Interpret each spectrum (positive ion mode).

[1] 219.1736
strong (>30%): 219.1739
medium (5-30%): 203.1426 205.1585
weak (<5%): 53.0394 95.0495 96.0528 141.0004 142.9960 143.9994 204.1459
Best ion formula, uncertain: C15H23O+. Confidence 0.69. Elutes at 0.9 min. Energy setting: 30.
Annotated peaks: m/z 53.0394 C4H5+; m/z 95.0495 C6H7O+; m/z 203.1426 C14H19O+; m/z 205.1585 C14H21O+; m/z 219.1739 precursor

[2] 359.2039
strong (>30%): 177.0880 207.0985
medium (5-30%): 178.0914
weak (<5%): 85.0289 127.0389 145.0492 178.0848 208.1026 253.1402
Composition C14H27N6O5+; not identified further. Likely class: Organonitrogen compounds. Confidence 0.97. Elutes at 1.1 min. Energy setting: 30.
Candidates for C14H28N6O6 [M+H-H2O]+, with the chance of each: COCN(CO)c1nc(N(COC)COC)nc(N(COC)COC)n1 0.30; none of these 0.70
Annotated peaks: m/z 207.0985 C7H15N2O5+

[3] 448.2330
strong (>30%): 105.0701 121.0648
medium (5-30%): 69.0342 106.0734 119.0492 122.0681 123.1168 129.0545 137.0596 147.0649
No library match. Ranked ion formulas (unconfirmed): C24H34NO7+ (85% of fragment height). Assuming C24H34NO7+: main product ions: 147.0649 C6H11O4+, 137.0596 C8H9O2+, 129.0545 C6H9O3+, 121.0648 C8H9O+, 119.0492 C8H7O+, 105.0701 C8H9+, 69.0342 C4H5O+. Elutes at 1.2 min. Energy setting: 30.

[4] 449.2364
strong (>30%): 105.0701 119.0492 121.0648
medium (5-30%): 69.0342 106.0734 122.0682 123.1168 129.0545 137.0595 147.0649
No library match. No confident formula. Fragments with one fitting formula: 121.0648 C8H9O+, 105.0701 C8H9+, 69.0342 C4H5O+. Elutes at 1.2 min. Energy setting: 30.

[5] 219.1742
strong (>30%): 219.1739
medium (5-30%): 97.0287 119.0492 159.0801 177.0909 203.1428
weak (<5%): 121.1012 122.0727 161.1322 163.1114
Composition C15H23O+; not identified further. Confidence 0.95. Elutes at 1.3 min. Energy setting: 30.
Annotated peaks: m/z 119.0492 C8H7O+; m/z 121.1012 C9H13+; m/z 122.0727 C8H10O+•; m/z 161.1322 C12H17+; m/z 163.1114 C11H15O+; m/z 203.1428 C14H19O+; m/z 219.1739 precursor

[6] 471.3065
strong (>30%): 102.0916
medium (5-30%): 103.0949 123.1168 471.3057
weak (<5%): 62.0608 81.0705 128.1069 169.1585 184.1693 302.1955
Best ion formula, uncertain: C24H43N2O7+. Confidence 0.80. Elutes at 1.3 min. Energy setting: 30.
Annotated peaks: m/z 62.0608 C2H8NO+; m/z 102.0916 C5H12NO+; m/z 128.1069 C7H14NO+; m/z 471.3057 precursor

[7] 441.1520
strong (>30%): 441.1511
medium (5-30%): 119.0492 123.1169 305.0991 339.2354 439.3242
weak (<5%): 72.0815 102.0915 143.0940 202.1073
Best ion formula, uncertain: C22H26NaO8+. Confidence 0.64. Elutes at 1.3 min. Energy setting: 30.
Annotated peaks: m/z 119.0492 C8H7O+; m/z 305.0991 C14H18NaO6+; m/z 441.1511 precursor

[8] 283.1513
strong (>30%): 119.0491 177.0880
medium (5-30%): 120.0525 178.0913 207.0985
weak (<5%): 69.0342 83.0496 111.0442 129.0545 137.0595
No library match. No confident formula. Elutes at 1.3 min. Energy setting: 30.

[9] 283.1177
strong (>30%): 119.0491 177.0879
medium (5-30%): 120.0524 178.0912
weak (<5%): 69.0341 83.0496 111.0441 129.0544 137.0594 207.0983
Best ion formula, uncertain: C14H19O6+. Confidence 0.76. The spectrum may be mixed. Elutes at 1.3 min. Energy setting: 30.
Candidates for C14H18O6 [M+H]+, with the chance of each: COC(Cc1cccc(OC(C)(C)C(=O)O)c1)C(=O)O 0.07; COC1OC(COC(=O)c2ccc(C)cc2)C(O)C1O 0.04; none of these 0.89
Annotated peaks: m/z 69.0341 C4H5O+; m/z 119.0491 C8H7O+

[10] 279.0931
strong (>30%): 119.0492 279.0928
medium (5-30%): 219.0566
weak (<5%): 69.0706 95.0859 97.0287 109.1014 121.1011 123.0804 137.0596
Best ion formula, uncertain: C18H16OP+. The call may need more than this one scan. Elutes at 1.4 min. Energy setting: 30.

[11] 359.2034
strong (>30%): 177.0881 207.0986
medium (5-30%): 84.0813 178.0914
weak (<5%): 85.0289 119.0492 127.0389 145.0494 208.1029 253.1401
Composition C14H27N6O5+; not identified further. Likely class: Organonitrogen compounds. Confidence 0.97. Elutes at 1.5 min. Energy setting: 30.
Candidates for C14H28N6O6 [M+H-H2O]+, with the chance of each: COCN(CO)c1nc(N(COC)COC)nc(N(COC)COC)n1 0.30; none of these 0.70
Annotated peaks: m/z 84.0813 C5H10N+; m/z 207.0986 C7H15N2O5+

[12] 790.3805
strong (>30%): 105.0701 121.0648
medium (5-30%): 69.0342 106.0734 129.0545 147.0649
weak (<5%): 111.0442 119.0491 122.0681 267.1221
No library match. No confident formula. Fragments with one fitting formula: 129.0545 C6H9O3+, 121.0648 C8H9O+, 105.0701 C8H9+, 69.0342 C4H5O+. Elutes at 1.5 min. Energy setting: 30.

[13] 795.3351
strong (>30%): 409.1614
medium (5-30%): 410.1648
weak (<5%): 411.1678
C44H52NaO12+; most likely C22H26O6 as [2M+Na]+. No structure assigned. This ion alone may not settle the call. Confidence 0.86. Elutes at 1.7 min. Energy setting: 30.
Annotated peaks: m/z 409.1614 C22H26NaO6+

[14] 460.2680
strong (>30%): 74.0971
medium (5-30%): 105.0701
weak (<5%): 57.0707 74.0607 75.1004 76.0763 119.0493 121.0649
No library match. Ranked ion formulas (unconfirmed): C26H38NO6+ (85% of fragment height). Fragments with one fitting formula: 105.0701 C8H9+, 74.0971 C4H12N+. Elutes at 1.7 min. Energy setting: 30.

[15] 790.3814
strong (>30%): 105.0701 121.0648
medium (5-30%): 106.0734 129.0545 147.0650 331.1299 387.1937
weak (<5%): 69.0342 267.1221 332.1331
C44H56NO12+; most likely C22H26O6 as [2M+NH4]+. No structure assigned. This ion alone may not settle the call. Confidence 0.86. Elutes at 1.9 min. Energy setting: 30.
Annotated peaks: m/z 69.0342 C4H5O+; m/z 105.0701 C8H9+; m/z 121.0648 C8H9O+; m/z 129.0545 C6H9O3+; m/z 147.0650 C6H11O4+

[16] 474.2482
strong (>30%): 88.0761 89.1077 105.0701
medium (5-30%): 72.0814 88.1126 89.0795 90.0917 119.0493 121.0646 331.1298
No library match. Ranked ion formulas (unconfirmed): C18H40N3O9S+ (93% of fragment height). Fragments with one fitting formula: 105.0701 C8H9+, 90.0917 C4H12NO+, 89.1077 C4H13N2+, 88.1126 C5H14N+, 88.0761 C4H10NO+, 72.0814 C4H10N+. Elutes at 1.9 min. Energy setting: 30.

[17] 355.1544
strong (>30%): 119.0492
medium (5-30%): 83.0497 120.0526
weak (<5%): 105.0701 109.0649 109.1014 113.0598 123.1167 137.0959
C21H23O5+; most likely C21H22O5 as [M+H]+. No structure assigned. Likely class: Benzene and substituted derivatives. Confidence 0.85. Elutes at 1.9 min. Energy setting: 30.
Annotated peaks: m/z 83.0497 C5H7O+; m/z 119.0492 C8H7O+

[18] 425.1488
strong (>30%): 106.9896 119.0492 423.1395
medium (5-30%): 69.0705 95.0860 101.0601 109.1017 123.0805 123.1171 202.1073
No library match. No confident formula. Fragments with one fitting formula: 123.0805 C8H11O+, 109.1017 C8H13+, 101.0601 C5H9O2+, 95.0860 C7H11+, 69.0705 C5H9+. The spectrum may be mixed. Elutes at 1.9 min. Energy setting: 30.

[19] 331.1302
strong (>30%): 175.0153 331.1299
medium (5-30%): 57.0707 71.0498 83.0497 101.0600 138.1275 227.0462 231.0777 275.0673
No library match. No confident formula. Mass differences fit C4H8 to 275.0673. Fragments with one fitting formula: 138.1275 C9H16N+, 101.0600 C5H9O2+, 83.0497 C5H7O+, 71.0498 C4H7O+. Elutes at 1.9 min. Energy setting: 30.

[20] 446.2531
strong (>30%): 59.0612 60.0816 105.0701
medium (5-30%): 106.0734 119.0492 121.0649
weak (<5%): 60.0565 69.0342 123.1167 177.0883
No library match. No confident formula. Fragments with one fitting formula: 121.0649 C8H9O+, 105.0701 C8H9+. Elutes at 1.9 min. Energy setting: 30.

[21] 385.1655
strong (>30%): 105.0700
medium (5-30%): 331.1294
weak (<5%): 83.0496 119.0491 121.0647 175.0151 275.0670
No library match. Ranked ion formulas (unconfirmed): C22H25O6+ (72% of fragment height). Fragments with one fitting formula: 105.0700 C8H9+. Elutes at 1.9 min. Energy setting: 30.

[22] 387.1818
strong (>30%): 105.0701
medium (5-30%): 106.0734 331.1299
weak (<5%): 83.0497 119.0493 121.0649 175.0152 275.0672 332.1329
[M+H]+ of C22H26O6; a weak lead is Cc1ccc(C2OC3COC(c4ccc(C)cc4)OC3C(C(O)CO)O2)cc1 or something close to it. Confidence 0.51. Elutes at 1.9 min. Energy setting: 30.
Candidates for C22H26O6 [M+H]+, with the chance of each: Cc1ccc(C2OC3COC(c4ccc(C)cc4)OC3C(C(O)CO)O2)cc1 0.36; Cc1ccc(C2OCC(C3OC(c4ccc(C)cc4)OC3C(O)CO)O2)cc1 0.05; Cc1ccc(C2OCC(C(O)C(O)C3COC(c4ccc(C)cc4)O3)O2)cc1 0.04; none of these 0.55
Annotated peaks: m/z 105.0701 C8H9+

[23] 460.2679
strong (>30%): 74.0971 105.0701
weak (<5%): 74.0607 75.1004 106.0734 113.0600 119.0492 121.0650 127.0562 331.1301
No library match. No confident formula. Fragments with one fitting formula: 105.0701 C8H9+, 74.0971 C4H12N+. Elutes at 2.0 min. Energy setting: 30.

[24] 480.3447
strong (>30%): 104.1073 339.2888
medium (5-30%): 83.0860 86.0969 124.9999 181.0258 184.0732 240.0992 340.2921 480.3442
C24H51NO6P+; most likely C24H50NO6P as [M+H]+. No structure assigned. Likely class: Glycerophospholipids. Confidence 0.93. The spectrum may be mixed. Elutes at 2.0 min. Energy setting: 30.
Annotated peaks: m/z 83.0860 C6H11+; m/z 86.0969 C5H12N+; m/z 104.1073 C5H14NO+; m/z 124.9999 C2H6O4P+; m/z 181.0258 C5H10O5P+; m/z 184.0732 C5H15NO4P+; m/z 240.0992 C8H19NO5P+; m/z 339.2888 C21H39O3+; m/z 480.3442 precursor

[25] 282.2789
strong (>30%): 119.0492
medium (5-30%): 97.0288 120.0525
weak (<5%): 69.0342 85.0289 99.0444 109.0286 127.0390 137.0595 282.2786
Best ion formula, uncertain: C18H36NO+. Elutes at 2.0 min. Energy setting: 30.

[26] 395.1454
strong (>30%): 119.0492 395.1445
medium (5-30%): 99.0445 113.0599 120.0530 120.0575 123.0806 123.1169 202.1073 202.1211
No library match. No confident formula. Fragments with one fitting formula: 123.0806 C8H11O+, 113.0599 C6H9O2+, 99.0445 C5H7O2+. Elutes at 2.0 min. Energy setting: 30.

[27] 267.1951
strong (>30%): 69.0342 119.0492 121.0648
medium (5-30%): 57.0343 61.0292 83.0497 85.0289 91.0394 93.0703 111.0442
C16H27O3+; most likely C16H26O3 as [M+H]+. No structure assigned. Confidence 0.78. The spectrum may be mixed. Elutes at 2.0 min. Energy setting: 30.
Annotated peaks: m/z 57.0343 C3H5O+; m/z 61.0292 C2H5O2+; m/z 69.0342 C4H5O+; m/z 83.0497 C5H7O+; m/z 85.0289 C4H5O2+; m/z 91.0394 C3H7O3+; m/z 93.0703 C7H9+; m/z 111.0442 C6H7O2+; m/z 119.0492 C8H7O+; m/z 121.0648 C8H9O+

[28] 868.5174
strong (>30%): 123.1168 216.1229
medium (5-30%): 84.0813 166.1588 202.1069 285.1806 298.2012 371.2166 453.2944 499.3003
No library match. No confident formula. Fragments with one fitting formula: 166.1588 C11H20N+, 84.0813 C5H10N+. Commonly read as 84.0813 (lysine or pipecolate immonium), though other structures fit. Elutes at 2.0 min. Energy setting: 30.

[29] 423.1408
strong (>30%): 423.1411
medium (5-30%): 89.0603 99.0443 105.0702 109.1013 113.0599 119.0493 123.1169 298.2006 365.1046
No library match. No confident formula. Fragments with one fitting formula: 113.0599 C6H9O2+, 109.1013 C8H13+, 105.0702 C8H9+, 99.0443 C5H7O2+, 89.0603 C4H9O2+. Commonly read as 89.0603 (polyethylene glycol unit), though other structures fit. Elutes at 2.0 min. Energy setting: 30.

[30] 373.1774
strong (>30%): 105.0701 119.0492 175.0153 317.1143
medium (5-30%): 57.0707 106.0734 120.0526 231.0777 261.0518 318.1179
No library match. Ranked ion formulas (unconfirmed): C23H26NaO3+ (77% of fragment height). Fragments with one fitting formula: 105.0701 C8H9+. Elutes at 2.0 min. Energy setting: 30.

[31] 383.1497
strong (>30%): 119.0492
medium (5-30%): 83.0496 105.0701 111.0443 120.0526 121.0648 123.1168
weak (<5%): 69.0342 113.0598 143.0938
C22H23O6+; most likely C22H22O6 as [M+H]+. No structure assigned. Confidence 0.88. Elutes at 2.0 min. Energy setting: 30.
Candidates, with the chance of each: Cc1ccc(C(=O)OC2COC3C(OC(=O)c4ccc(C)cc4)COC23)cc1 as [M+H]+ 0.24; Cc1ccc(C(=O)OC2OC3COC(c4ccc(C)cc4)OC3C(O)C2O)cc1 as [M+H-H2O]+ 0.04; Cc1ccccc1C(=O)OC1COC2C(OC(=O)c3ccccc3C)COC12 as [M+H]+ 0.04; Cc1ccc(C(=O)OC2COC3C2OC2OC(c4ccc(C)cc4)OC23)cc1 as [M+H]+ (in silico) 0.03; none of these 0.65
Annotated peaks: m/z 69.0342 C4H5O+; m/z 83.0496 C5H7O+; m/z 105.0701 C8H9+; m/z 111.0443 C6H7O2+; m/z 113.0598 C6H9O2+; m/z 119.0492 C8H7O+; m/z 121.0648 C8H9O+

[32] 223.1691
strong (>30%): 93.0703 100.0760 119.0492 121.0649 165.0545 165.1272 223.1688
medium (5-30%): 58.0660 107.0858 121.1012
C14H23O2+; most likely C14H22O2 as [M+H]+. No structure assigned. Confidence 0.88. Elutes at 2.0 min. Energy setting: 30.
Annotated peaks: m/z 93.0703 C7H9+; m/z 107.0858 C8H11+; m/z 119.0492 C8H7O+; m/z 121.0649 C8H9O+; m/z 121.1012 C9H13+; m/z 165.1272 C11H17O+; m/z 223.1688 precursor

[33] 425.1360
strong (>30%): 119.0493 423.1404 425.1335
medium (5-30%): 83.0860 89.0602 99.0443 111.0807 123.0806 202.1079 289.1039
Composition C22H26KO6+; not identified further. This ion alone may not settle the call. Elutes at 2.0 min. Energy setting: 30.

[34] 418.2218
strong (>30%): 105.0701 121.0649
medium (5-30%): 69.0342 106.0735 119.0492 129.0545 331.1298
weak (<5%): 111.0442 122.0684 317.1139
C23H32NO6+; most likely C23H28O6 as [M+NH4]+. No structure assigned. Confidence 0.71. Elutes at 2.1 min. Energy setting: 30.
Candidates for C23H28O6 [M+NH4]+, with the chance of each: Cc1ccc(C2OC(C(O)CO)C3OC(c4ccc(C)cc4)OC(C)C3O2)cc1 (in silico) 0.08; Cc1ccc(C2COC3COC(c4ccc(C)cc4)OC3C(C(O)CO)O2)cc1 0.04; Cc1ccc(C2OC3COC(c4ccc(C)c(C)c4)OC3C(C(O)CO)O2)cc1 0.04; none of these 0.84
Annotated peaks: m/z 69.0342 C4H5O+; m/z 105.0701 C8H9+; m/z 111.0442 C6H7O2+; m/z 119.0492 C8H7O+; m/z 121.0649 C8H9O+; m/z 129.0545 C6H9O3+

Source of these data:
Sample origin: Cricetulus griseus
Mass spectrometer: Thermo Q Exactive Orbitrap
Sample: material: Golgi membrane from CHO cells; extract: acidified chloroform/methanol (1:2); chromatography: Reversed phase; ACQUITY BEH C8 column (2.1 × 100 mm, 1.7 µm); Golgi membrane sample
Dataset: Analysis of short chain phosphatidylcholine (PC) on the Golgi membrane
